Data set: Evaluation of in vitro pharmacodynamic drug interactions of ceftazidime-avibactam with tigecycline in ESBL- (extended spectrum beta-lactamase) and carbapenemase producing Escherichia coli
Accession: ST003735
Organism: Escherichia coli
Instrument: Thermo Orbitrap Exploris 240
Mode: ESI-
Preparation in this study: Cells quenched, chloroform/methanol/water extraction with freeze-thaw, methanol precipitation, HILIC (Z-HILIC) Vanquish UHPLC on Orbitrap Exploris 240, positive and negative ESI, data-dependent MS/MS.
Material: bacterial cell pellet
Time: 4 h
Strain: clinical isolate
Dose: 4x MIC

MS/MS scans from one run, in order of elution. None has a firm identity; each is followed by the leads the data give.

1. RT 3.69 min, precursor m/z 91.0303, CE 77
strong (>30%): 91.0301 [C5H3N2- (precursor)]
medium (5-30%): 47.0297 50.0038 [C3N- (C2H3N lost)]
What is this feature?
Likely formula C5H4N2 ([M-H]-, ion C5H3N2-). A better scan would help confirm this.
Ranked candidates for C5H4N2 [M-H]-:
- Pyrrole-2-carbonitrile, N#Cc1ccc[nH]1 0.39
- 1H-pyrrole-3-carbonitrile, N#Cc1cc[nH]c1 0.09
- not listed 0.52

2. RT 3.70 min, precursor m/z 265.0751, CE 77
strong (>30%): 59.0140 [C2H3O2-]
medium (5-30%): 79.9579 96.9603 [HO4S-]
weak (<5%): 136.1343
Annotation?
The ion is C10H17O6S-. A better scan would help confirm this.

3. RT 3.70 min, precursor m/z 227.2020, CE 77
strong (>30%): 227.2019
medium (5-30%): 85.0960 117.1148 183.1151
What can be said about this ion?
Best ion formula, uncertain: C14H27O2-.

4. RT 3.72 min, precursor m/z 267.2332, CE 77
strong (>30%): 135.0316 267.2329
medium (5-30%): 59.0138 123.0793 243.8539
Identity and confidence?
Best ion formula, uncertain: C17H31O2-.

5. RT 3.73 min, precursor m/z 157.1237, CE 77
strong (>30%): 59.0140 [C2H3O2- (C7H14 lost)] 157.1242 [C9H17O2- (precursor)]
medium (5-30%): 46.9507
Best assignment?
Likely formula C9H18O2 ([M-H]-, ion C9H17O2-). A better scan would help confirm this. The spectrum may be mixed.
Ranked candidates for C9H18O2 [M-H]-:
- Heptyl acetate, CCCCCCCOC(C)=O 0.26
- not listed 0.74

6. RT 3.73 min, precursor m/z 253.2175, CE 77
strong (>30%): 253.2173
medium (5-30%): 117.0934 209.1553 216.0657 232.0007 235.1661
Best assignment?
The ion is C16H29O2-. May be an in-source fragment.

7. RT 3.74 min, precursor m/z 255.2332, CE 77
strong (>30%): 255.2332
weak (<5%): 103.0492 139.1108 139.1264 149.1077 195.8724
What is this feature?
Best ion formula, uncertain: C16H31O2-. May be an in-source fragment.

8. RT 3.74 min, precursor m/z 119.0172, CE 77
strong (>30%): 76.9703 [CHO2S- (C3H6 lost)] 119.0171 [C4H7O2S- (precursor)]
medium (5-30%): 56.0193 59.9673 60.9753 [CHOS- (C3H6O lost)] 101.0070 [C4H5OS- (H2O lost)]
Which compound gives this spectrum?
Best ion formula, uncertain: C4H7O2S-. Class: Sulfonyls.

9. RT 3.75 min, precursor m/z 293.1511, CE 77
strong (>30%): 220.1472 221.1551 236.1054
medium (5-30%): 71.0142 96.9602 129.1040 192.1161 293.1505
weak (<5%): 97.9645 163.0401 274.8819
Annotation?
Formula candidates: C15H21N2O4- 0.95. If right, neutral C15H22N2O4, [M-H]-. Assuming C15H21N2O4-: fragments: 221.1551 C14H21O2-, 129.1040 C6H13N2O-, 71.0142 C3H3O2-. The spectrum may be mixed.

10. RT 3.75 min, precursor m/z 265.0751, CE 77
strong (>30%): 59.0140 [C2H3O2-]
medium (5-30%): 85.0300 [C4H5O2-] 96.9603 [HO4S-]
Best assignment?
The ion is C10H17O6S-. A better scan would help confirm this.

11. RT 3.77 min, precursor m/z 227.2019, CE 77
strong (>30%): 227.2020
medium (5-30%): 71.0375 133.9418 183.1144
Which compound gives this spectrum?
The ion is C14H27O2-.

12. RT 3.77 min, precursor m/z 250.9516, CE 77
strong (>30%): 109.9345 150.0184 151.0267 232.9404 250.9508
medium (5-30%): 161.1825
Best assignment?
Likely inorganic or metal-containing ion. A better scan would help confirm this.

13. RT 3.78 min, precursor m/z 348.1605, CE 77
strong (>30%): 71.9777 148.0445 [C5H10NO2S-] 203.1227 [C9H19N2OS-] 212.1424 260.1456 304.1350 348.1582 [C14H26N3O5S- (precursor)]
Which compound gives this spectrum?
Tentatively Thr-Val-Met, CSCCC(NC(=O)C(NC(=O)C(N)C(C)O)C(C)C)C(=O)O or a related isomer (C14H27N3O5S, [M-H]-).
Ranked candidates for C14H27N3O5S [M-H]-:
- Thr-Val-Met, CSCCC(NC(=O)C(NC(=O)C(N)C(C)O)C(C)C)C(=O)O 0.67
- not listed 0.33

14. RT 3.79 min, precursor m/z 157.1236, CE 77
strong (>30%): 59.0140 [C2H3O2- (C7H14 lost)] 157.1240 [C9H17O2- (precursor)]
medium (5-30%): 98.1089 130.0419 141.0827
Identity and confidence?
Likely formula C9H18O2 ([M-H]-, ion C9H17O2-). The spectrum may be mixed.
Ranked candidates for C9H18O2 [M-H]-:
- Heptyl acetate, CCCCCCCOC(C)=O 0.32
- not listed 0.68

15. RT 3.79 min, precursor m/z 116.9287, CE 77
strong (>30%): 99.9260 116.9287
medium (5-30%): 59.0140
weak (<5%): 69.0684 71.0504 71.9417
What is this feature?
Unassigned.

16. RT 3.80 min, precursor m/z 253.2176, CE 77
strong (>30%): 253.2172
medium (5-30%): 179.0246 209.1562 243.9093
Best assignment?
The ion is C16H29O2-. May be an in-source fragment.

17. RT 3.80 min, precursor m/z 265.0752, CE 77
strong (>30%): 59.0140 [C2H3O2-]
medium (5-30%): 96.9603 [HO4S-] 138.8484
Identity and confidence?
Likely formula C10H18O6S ([M-H]-, ion C10H17O6S-).

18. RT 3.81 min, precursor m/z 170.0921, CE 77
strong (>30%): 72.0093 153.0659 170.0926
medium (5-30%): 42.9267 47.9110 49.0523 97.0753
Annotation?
Precursor loses NH3 to 153.0659.

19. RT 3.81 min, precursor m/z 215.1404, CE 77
strong (>30%): 68.0016 [C2N2O-•] 171.1510 [C9H19N2O- (CO2 lost)] 215.1414 [C10H19N2O3- (precursor)]
medium (5-30%): 51.9457
Identity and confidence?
Tentatively Valylvaline, CC(C)C(N)C(=O)NC(C(=O)O)C(C)C or a related isomer (C10H20N2O3, [M-H]-). Class: Carboxylic acids and derivatives. A better scan would help confirm this.
Ranked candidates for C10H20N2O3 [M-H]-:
- Valylvaline, CC(C)C(N)C(=O)NC(C(=O)O)C(C)C 0.63
- 2-(2-aminopentanoylamino)-3-methylbutanoic acid, CCCC(N)C(=O)NC(C(=O)O)C(C)C 0.05
- 3-methyl-2-[[2-(propylamino)acetyl]amino]butanoic acid, CCCNCC(=O)NC(C(=O)O)C(C)C 0.05
- not listed 0.27

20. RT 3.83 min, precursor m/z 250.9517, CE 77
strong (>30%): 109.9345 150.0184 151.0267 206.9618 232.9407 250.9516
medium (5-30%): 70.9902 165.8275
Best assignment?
Likely inorganic or metal-containing ion. A better scan would help confirm this.

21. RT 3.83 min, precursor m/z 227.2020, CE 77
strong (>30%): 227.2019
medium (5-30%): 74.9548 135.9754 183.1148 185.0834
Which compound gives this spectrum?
The ion is C14H27O2-.

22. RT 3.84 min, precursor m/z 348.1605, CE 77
strong (>30%): 62.0129 100.0416 148.0442 [C5H10NO2S-] 203.1245 212.1416 260.1425 304.1338 [C12H22N3O4S- (C2H4O lost)]
Identity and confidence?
Tentatively Thr-Val-Met, CSCCC(NC(=O)C(NC(=O)C(N)C(C)O)C(C)C)C(=O)O or a related isomer (C14H27N3O5S, [M-H]-).
Ranked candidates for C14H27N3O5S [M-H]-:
- Thr-Val-Met, CSCCC(NC(=O)C(NC(=O)C(N)C(C)O)C(C)C)C(=O)O 0.65
- not listed 0.35
